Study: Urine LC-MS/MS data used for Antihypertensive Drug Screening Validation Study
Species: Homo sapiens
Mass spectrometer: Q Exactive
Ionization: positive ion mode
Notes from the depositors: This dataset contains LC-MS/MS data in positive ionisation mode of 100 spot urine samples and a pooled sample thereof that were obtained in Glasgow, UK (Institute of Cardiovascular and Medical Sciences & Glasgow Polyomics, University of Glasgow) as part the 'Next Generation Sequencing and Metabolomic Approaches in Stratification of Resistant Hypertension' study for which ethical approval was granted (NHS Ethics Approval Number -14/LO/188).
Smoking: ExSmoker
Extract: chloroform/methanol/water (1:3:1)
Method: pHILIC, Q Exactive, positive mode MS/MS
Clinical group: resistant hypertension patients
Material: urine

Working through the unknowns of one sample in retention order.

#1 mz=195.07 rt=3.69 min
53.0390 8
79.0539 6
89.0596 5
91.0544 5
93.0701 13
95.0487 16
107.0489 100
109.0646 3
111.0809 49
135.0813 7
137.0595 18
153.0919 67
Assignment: Fragments with one fitting formula: 93.0701 C7H9+, 89.0596 C4H9O2+, 53.0390 C4H5+.

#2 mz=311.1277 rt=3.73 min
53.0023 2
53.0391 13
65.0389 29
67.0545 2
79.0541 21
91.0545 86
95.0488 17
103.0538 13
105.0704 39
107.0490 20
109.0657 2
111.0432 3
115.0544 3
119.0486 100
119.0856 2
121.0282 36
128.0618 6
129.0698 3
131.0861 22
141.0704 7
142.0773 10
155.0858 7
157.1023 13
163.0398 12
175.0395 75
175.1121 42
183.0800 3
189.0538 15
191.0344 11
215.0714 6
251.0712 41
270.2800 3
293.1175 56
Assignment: Fragments with one fitting formula: 155.0858 C12H11+, 119.0486 C8H7O+, 107.0490 C7H7O+, 103.0538 C8H7+, 95.0488 C6H7O+, 91.0545 C7H7+, 79.0541 C6H7+, 65.0389 C5H5+. Possible markers: 91.0545 (benzyl or tropylium).

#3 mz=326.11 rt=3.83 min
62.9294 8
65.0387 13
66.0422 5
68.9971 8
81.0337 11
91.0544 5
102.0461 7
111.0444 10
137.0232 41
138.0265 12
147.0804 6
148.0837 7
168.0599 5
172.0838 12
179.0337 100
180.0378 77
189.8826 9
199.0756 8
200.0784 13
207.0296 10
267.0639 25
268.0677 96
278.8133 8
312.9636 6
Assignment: Fragments with one fitting formula: 111.0444 C6H7O2+, 91.0544 C7H7+, 81.0337 C5H5O+, 65.0387 C5H5+.

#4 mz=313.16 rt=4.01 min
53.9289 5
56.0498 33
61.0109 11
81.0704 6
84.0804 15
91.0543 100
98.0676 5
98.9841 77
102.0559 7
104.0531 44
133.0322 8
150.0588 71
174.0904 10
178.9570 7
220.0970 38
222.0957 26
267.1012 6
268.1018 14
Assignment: Fragments with one fitting formula: 91.0543 C7H7+, 84.0804 C5H10N+, 56.0498 C3H6N+. Possible markers: 91.0543 (benzyl or tropylium).

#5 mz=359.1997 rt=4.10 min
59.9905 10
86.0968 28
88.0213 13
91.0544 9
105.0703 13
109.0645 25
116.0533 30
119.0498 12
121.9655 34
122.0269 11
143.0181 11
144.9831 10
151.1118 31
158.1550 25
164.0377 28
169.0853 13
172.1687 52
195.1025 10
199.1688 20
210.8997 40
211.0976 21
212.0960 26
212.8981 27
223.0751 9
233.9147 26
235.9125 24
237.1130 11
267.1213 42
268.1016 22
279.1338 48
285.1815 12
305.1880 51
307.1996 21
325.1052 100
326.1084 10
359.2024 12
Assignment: Fragments with one fitting formula: 151.1118 C10H15O+, 109.0645 C7H9O+, 105.0703 C8H9+, 91.0544 C7H7+, 86.0968 C5H12N+. Possible markers: 86.0968 (leucine or isoleucine immonium).

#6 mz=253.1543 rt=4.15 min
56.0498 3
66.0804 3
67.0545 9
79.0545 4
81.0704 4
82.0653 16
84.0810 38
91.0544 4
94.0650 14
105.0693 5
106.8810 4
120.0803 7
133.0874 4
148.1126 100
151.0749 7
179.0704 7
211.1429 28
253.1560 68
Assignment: Fragments with one fitting formula: 120.0803 C8H10N+, 94.0650 C6H8N+, 84.0810 C5H10N+, 82.0653 C5H8N+, 67.0545 C5H7+. Possible markers: 84.0810 (lysine or pipecolate immonium).

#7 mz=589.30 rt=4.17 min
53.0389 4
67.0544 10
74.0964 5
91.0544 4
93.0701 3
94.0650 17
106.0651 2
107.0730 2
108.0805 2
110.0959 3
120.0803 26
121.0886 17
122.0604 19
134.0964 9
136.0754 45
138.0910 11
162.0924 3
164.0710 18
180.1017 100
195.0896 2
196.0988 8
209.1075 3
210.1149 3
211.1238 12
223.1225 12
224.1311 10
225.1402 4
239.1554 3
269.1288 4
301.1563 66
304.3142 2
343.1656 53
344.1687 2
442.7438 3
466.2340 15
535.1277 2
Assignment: Fragments with one fitting formula: 138.0910 C8H12NO+, 136.0754 C8H10NO+, 134.0964 C9H12N+, 122.0604 C7H8NO+, 120.0803 C8H10N+, 94.0650 C6H8N+, 67.0544 C5H7+. Possible markers: 136.0754 (tyrosine immonium), 120.0803 (phenylalanine immonium).

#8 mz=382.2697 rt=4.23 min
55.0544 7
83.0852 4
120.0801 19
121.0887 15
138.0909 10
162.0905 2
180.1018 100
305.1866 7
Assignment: Fragments with one fitting formula: 138.0909 C8H12NO+, 55.0544 C4H7+.

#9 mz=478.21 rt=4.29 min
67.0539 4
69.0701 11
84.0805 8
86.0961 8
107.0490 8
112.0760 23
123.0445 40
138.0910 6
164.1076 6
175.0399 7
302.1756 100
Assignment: Fragments with one fitting formula: 138.0910 C8H12NO+, 112.0760 C6H10NO+, 107.0490 C7H7O+, 86.0961 C5H12N+, 84.0805 C5H10N+, 69.0701 C5H9+.

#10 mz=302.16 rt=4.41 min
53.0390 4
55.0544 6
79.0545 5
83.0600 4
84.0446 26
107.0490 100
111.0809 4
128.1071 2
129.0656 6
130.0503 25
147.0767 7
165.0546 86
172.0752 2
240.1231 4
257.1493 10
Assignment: Fragments with one fitting formula: 130.0503 C5H8NO3+, 129.0656 C5H9N2O2+, 107.0490 C7H7O+, 84.0446 C4H6NO+, 55.0544 C4H7+. Possible markers: 84.0446 (glutamate or glutamine fragment).

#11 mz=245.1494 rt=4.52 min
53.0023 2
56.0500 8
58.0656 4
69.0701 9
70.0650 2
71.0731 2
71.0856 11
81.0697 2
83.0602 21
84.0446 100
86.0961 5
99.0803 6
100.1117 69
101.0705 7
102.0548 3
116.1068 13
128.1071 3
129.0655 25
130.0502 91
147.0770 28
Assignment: Fragments with one fitting formula: 130.0502 C5H8NO3+, 129.0655 C5H9N2O2+, 116.1068 C6H14NO+, 101.0705 C4H9N2O+, 100.1117 C6H14N+, 99.0803 C6H11O+, 86.0961 C5H12N+, 84.0446 C4H6NO+, 83.0602 C4H7N2+, 71.0856 C5H11+, 69.0701 C5H9+. Possible markers: 84.0446 (glutamate or glutamine fragment).

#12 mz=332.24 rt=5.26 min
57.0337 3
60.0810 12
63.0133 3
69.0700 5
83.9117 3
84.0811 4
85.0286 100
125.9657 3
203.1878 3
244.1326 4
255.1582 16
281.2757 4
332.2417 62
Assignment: Fragments with one fitting formula: 85.0286 C4H5O2+, 60.0810 C3H10N+. Possible markers: 85.0286 (the acylcarnitine marker).

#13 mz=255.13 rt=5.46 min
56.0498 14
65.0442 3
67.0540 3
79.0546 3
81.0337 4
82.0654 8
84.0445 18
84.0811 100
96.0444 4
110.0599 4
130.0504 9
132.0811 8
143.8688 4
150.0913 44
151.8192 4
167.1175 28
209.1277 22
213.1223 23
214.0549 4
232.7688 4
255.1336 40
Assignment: Fragments with one fitting formula: 84.0811 C5H10N+, 84.0445 C4H6NO+, 82.0654 C5H8N+, 56.0498 C3H6N+. Possible markers: 84.0811 (lysine or pipecolate immonium), 84.0445 (glutamate or glutamine fragment).

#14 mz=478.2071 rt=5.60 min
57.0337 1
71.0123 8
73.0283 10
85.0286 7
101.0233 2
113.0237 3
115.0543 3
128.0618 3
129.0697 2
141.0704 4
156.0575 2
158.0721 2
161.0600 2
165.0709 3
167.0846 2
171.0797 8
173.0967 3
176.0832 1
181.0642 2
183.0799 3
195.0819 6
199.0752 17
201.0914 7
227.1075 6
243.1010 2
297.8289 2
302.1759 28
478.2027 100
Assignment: Fragments with one fitting formula: 129.0697 C10H9+, 115.0543 C9H7+, 113.0237 C5H5O3+, 101.0233 C4H5O3+, 85.0286 C4H5O2+, 73.0283 C3H5O2+, 71.0123 C3H3O2+.

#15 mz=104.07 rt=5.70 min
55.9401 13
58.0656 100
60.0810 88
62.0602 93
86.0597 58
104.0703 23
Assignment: Fragments with one fitting formula: 86.0597 C4H8NO+, 62.0602 C2H8NO+, 60.0810 C3H10N+, 58.0656 C3H8N+.

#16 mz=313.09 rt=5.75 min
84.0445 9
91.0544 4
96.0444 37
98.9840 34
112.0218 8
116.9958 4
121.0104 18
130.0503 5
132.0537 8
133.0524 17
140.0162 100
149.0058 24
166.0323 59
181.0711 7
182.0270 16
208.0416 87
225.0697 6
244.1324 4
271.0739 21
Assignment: Fragments with one fitting formula: 130.0503 C5H8NO3+, 96.0444 C5H6NO+, 84.0445 C4H6NO+.
